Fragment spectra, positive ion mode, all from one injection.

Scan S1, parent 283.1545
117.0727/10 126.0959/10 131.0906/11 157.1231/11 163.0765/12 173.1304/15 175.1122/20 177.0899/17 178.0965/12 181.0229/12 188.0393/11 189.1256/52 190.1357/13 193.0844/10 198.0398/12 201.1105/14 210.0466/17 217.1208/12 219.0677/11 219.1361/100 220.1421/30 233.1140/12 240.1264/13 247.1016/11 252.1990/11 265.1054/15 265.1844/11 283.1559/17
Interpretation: Ion formula C15H23O5+; adduct and structure open. This scan alone may not settle the call. Observed at 3.4 min.

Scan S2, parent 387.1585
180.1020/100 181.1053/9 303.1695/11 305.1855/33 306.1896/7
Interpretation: Tentative formulas, best first: C17H27N2O6S+ 0.10. Observed at 3.4 min.

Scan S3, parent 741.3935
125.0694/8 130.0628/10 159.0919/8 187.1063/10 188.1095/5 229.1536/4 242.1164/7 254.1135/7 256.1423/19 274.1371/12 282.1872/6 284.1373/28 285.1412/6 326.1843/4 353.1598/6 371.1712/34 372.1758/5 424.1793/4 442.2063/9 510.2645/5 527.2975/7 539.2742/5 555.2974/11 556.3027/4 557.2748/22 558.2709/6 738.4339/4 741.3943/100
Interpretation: Ion C36H53N8O9+, likely [M+H]+ of C36H52N8O9; structure open. This scan alone may not settle the call. Estimated probability 0.85. Observed at 3.4 min.
Peaks: m/z 159.0919 C10H11N2+ | m/z 254.1135 C11H16N3O4+ | m/z 274.1371 C6H20N5O7+ | m/z 282.1872 C8H24N7O4+ | m/z 424.1793 C13H26N7O9+ | m/z 558.2709 C30H40NO9+ | m/z 741.3943 C36H53N8O9+ (precursor)

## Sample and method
Source: Mus musculus
Acquired on: maXis
Preparation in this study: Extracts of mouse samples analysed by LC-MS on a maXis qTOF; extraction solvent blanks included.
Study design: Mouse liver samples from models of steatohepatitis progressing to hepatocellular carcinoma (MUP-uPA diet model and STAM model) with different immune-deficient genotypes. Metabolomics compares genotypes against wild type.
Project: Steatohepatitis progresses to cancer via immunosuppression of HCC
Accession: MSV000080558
